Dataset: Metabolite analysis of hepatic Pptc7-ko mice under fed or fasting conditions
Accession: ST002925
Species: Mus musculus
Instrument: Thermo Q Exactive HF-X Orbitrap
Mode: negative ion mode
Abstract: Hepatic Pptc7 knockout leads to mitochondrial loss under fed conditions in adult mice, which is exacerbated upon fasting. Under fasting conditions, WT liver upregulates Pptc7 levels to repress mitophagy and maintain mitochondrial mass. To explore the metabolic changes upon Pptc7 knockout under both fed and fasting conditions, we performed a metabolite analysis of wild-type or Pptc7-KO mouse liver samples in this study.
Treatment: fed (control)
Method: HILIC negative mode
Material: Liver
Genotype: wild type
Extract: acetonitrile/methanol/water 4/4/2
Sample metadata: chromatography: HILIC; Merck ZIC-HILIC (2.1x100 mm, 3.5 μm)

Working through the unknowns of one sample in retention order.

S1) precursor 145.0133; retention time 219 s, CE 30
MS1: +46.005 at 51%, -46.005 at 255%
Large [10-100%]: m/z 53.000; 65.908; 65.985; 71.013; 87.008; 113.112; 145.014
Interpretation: Tentative composition C5H5O5-. This scan alone may not settle the call.

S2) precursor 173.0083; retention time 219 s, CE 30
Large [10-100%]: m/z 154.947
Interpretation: Tentative composition C5H2N4NaO2-. This ion alone may not settle the call. Some main peaks are unassigned, so the spectrum may be mixed. The spectrum may be mixed.

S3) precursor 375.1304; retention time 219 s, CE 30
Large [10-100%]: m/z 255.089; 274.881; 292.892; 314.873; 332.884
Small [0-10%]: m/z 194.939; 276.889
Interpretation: Composition C17H19N4O6-; not identified further. Some main peaks are unassigned, so the spectrum may be mixed. The spectrum may be mixed.

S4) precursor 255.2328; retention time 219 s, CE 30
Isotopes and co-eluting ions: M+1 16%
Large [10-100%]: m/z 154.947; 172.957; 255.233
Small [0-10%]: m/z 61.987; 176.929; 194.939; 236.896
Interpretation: Tentative composition C16H31O2-.

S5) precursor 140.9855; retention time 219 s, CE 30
Large [10-100%]: m/z 59.013 [C2H3O2- loss of H2O3S]; 96.959 [HO4S- loss of C2H4O]; 140.985 [C2H5O5S- (precursor)]
Interpretation: Tentative composition C2H5O5S-. This scan alone may not settle the call. The spectrum may be mixed.

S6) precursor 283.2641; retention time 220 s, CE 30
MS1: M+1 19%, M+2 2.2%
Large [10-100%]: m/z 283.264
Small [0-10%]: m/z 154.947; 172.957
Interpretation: Composition C18H35O2-; not identified further.

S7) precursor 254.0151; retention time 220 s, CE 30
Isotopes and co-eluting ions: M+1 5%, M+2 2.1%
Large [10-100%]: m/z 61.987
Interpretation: Formula candidates: C7H12NO5S2- 0.14.

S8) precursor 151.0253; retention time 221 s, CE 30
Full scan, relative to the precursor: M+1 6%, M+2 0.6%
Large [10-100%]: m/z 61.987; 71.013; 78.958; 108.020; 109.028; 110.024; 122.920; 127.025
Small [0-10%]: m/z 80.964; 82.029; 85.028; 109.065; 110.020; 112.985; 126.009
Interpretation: Tentative composition C5H3N4O2-. This scan alone may not settle the call.

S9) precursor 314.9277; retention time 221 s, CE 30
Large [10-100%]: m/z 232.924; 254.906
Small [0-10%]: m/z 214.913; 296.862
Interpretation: Likely inorganic or metal-containing ion.

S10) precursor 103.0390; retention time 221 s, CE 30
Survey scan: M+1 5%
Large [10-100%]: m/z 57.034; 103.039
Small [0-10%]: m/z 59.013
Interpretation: Mass differences fit CH2O2 to 57.034.

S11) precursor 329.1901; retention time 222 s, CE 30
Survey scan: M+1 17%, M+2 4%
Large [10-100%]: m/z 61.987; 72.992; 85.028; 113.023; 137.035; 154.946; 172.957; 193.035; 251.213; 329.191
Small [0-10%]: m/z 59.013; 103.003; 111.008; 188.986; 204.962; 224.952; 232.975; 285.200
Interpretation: Formula candidates: C16H29N2O3S- 0.61. Assuming C16H29N2O3S-: fragments: 285.200 C15H29N2OS-, 251.213 C15H27N2O-, 137.035 C6H5N2O2-, 113.023 C5H5O3-, 111.008 C5H3O3-, 85.028 C4H5O2-, 72.992 C2HO3-, 59.013 C2H3O2-.

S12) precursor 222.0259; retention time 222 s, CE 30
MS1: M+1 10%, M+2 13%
Large [10-100%]: m/z 92.983 [C2H5S2-]
Interpretation: [M-H]- of C7H13NO3S2; a weak lead is 2-acetamido-3-(methylsulfanylmethylsulfanyl)propanoic acid, CSCSCC(NC(C)=O)C(=O)O or something close to it.
Structure candidates for C7H13NO3S2 [M-H]-, most likely first: 2-acetamido-3-(methylsulfanylmethylsulfanyl)propanoic acid, CSCSCC(NC(C)=O)C(=O)O 28% | not listed 72%

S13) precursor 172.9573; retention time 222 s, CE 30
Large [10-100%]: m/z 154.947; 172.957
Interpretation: Likely inorganic or metal-containing ion.

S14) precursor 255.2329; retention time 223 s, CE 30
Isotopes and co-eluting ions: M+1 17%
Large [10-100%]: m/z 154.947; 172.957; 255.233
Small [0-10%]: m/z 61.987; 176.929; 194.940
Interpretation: Tentative composition C16H31O2-.

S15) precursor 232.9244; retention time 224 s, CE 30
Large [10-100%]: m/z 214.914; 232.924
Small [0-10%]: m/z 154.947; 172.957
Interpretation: Likely inorganic or metal-containing ion.
